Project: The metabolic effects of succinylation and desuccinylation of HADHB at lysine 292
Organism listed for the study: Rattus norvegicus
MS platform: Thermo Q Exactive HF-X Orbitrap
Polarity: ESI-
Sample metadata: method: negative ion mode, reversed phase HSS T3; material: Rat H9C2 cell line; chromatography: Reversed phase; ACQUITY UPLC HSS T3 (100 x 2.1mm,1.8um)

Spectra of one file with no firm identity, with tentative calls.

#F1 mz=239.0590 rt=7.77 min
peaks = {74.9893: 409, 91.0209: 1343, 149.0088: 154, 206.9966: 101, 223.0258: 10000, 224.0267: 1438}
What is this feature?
Tentative formulas, best first: C9H11N4O2S- (78% of fragment height); C8H15O6S- (78% of fragment height). Top candidate: [M-H]- of C9H12N4O2S. Under C9H11N4O2S-: fragment formulas: 223.0258 C8H7N4O2S-, 91.0209 C3H7OS-, 74.9893 C2H3OS-.

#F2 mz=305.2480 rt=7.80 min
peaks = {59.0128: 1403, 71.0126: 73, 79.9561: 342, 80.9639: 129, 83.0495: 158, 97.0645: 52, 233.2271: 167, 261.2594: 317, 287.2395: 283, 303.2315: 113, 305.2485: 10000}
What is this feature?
Tentative formulas, best first: C20H33O2- (50% of fragment height). Top candidate: [M-H]- of C20H34O2. Under C20H33O2-: fragment formulas: 83.0495 C5H7O-, 71.0126 C3H3O2-, 59.0128 C2H3O2-.

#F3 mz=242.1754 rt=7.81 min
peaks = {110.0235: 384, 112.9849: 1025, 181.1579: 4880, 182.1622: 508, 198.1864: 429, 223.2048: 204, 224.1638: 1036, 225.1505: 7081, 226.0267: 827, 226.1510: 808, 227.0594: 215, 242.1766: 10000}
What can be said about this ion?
Tentative composition C13H24NO3-. This spectrum alone may not be enough to confirm it.

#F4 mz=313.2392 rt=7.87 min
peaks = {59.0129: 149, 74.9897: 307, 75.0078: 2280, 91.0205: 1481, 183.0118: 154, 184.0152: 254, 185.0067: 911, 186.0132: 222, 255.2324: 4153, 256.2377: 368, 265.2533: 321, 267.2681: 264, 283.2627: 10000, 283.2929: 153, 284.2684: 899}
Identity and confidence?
Tentative composition C18H33O4-.

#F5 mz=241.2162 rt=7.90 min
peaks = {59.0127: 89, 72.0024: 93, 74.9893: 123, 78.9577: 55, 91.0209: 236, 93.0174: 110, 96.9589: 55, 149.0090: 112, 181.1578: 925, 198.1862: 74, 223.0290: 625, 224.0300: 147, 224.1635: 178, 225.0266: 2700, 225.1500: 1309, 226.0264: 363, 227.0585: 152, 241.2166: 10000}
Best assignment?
Composition C15H29O2-; not identified further. Possibly formed in the source.

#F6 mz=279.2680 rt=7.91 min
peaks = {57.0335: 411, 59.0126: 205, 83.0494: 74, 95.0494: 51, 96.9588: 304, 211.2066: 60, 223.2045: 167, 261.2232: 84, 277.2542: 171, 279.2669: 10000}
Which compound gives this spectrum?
Tentative composition C19H35O-.

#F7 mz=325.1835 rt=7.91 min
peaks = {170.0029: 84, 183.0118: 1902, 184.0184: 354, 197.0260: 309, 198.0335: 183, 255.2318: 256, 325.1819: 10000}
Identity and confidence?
Tentative composition C18H29O3S-. This spectrum alone may not be enough to confirm it.

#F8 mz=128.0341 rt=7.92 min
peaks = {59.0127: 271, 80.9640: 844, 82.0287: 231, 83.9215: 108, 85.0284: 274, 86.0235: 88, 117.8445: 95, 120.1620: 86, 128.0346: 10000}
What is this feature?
Composition C5H6NO3-; not identified further.

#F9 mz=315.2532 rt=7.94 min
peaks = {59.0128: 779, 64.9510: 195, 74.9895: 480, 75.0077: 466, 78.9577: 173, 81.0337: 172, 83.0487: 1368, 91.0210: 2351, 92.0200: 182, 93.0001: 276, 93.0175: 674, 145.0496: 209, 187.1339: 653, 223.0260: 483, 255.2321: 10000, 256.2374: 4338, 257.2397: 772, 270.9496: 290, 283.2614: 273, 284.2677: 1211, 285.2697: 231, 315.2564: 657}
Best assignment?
Tentative composition C18H35O4-. Estimated probability 0.89.
Annotated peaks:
  m/z 255.2321 C16H31O2- loss of C2H4O2
  m/z 93.0175 C2H5O4-
  m/z 83.0487 C5H7O-
  m/z 75.0077 C2H3O3-
  m/z 59.0128 C2H3O2-

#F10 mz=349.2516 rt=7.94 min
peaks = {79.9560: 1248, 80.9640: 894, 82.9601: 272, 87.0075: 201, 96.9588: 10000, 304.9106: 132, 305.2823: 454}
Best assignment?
Tentative composition C19H38ClO3-. This ion alone may not settle the call. Much of the strong signal is not assigned to this ion.

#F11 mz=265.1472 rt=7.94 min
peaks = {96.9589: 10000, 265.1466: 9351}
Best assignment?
[M-H]- of C12H26O4S; probably Dodecyl sulfate, CCCCCCCCCCCCOS(=O)(=O)O or a near isomer. Class: Organic sulfuric acids and derivatives. A better scan would help confirm this. Estimated probability 0.83.
Structure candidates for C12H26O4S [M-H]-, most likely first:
  Dodecyl sulfate, CCCCCCCCCCCCOS(=O)(=O)O, p=0.83
  none of these, p=0.17
Annotated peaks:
  m/z 265.1466 precursor
  m/z 96.9589 HO4S-

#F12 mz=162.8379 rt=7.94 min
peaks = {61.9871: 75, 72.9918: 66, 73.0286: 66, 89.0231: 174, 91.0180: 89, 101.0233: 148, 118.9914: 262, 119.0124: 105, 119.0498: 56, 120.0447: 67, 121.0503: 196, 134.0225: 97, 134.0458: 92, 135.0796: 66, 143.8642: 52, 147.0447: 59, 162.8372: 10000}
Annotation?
Unassigned.

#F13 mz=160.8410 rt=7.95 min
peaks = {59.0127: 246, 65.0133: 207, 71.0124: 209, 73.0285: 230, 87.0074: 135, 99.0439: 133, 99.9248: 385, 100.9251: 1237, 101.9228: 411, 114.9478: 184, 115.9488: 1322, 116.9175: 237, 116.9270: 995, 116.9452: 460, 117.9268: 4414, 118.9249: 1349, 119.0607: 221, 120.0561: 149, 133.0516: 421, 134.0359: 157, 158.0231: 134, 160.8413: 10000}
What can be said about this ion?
Unknown.

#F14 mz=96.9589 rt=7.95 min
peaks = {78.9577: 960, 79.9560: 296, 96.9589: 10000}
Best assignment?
Tentative composition HO4S-. Possibly formed in the source.

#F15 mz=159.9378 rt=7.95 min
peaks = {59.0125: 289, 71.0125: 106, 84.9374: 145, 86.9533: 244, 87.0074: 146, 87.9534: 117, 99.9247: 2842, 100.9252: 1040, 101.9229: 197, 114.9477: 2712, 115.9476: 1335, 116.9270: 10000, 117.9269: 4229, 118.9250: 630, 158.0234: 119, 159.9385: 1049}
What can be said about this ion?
Likely inorganic or metal-containing ion. Estimated probability 0.80.

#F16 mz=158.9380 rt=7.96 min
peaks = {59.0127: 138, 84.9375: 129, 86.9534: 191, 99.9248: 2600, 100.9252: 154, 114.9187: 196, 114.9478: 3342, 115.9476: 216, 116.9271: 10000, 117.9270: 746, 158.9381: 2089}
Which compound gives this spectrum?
Likely inorganic or metal-containing ion. Estimated probability 0.80.

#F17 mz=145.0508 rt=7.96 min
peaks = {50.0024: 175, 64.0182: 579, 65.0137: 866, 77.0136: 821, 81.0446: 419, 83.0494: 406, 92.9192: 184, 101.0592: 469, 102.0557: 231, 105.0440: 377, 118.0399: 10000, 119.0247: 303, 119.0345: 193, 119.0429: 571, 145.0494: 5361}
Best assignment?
Tentative composition C7H5N4-. Estimated probability 0.81.
Annotated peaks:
  m/z 145.0494 precursor
  m/z 118.0399 C6H4N3- loss of HCN
  m/z 77.0136 C4HN2- loss of C3H4N2
  m/z 65.0137 C3HN2- loss of C4H4N2
  m/z 64.0182 C4H2N- loss of C3H3N3

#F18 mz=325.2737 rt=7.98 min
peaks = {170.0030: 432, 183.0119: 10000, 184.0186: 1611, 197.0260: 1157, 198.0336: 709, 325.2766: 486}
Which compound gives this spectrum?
Tentative composition C20H37O3-. This ion alone may not settle the call.

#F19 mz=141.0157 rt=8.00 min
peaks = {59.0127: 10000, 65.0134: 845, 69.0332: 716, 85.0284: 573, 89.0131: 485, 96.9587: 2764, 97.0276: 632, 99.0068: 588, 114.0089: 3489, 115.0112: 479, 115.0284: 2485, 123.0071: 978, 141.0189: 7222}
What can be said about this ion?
Small ions: 85.0284 C4H5O2-, 59.0127 C2H3O2-.

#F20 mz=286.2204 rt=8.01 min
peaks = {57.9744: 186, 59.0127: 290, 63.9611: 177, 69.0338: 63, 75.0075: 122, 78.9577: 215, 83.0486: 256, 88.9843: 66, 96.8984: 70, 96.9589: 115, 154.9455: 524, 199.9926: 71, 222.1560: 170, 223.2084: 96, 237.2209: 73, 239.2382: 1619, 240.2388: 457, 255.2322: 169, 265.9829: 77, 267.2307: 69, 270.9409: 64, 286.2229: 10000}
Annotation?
Small ions: 75.0075 C2H3O3-, 59.0127 C2H3O2-.

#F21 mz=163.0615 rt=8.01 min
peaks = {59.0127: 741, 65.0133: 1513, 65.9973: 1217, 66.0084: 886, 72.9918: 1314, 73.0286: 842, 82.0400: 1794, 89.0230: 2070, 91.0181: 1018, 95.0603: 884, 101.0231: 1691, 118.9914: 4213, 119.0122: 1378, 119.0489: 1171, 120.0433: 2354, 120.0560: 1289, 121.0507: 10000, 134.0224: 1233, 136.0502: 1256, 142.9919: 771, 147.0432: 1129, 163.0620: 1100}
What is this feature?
Tentative composition C7H7N4O-. Estimated probability 0.83.
Annotated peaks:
  m/z 163.0620 precursor
  m/z 147.0432 C7H5N3O-•
  m/z 136.0502 C6H6N3O- loss of HCN
  m/z 121.0507 C5H5N4- loss of C2H2O
  m/z 120.0560 C6H6N3- loss of HNCO
  m/z 119.0489 C6H5N3-•
  m/z 95.0603 C5H7N2- loss of C2N2O
  m/z 82.0400 C3H4N3- loss of C4H3NO
  m/z 65.9973 C3NO- loss of C4H7N3
  m/z 65.0133 C3HN2- loss of C4H6N2O

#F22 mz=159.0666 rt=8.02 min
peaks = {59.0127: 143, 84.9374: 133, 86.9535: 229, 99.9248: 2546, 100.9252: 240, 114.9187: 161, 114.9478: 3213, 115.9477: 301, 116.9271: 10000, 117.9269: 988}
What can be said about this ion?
Likely inorganic or metal-containing ion. Estimated probability 0.80.
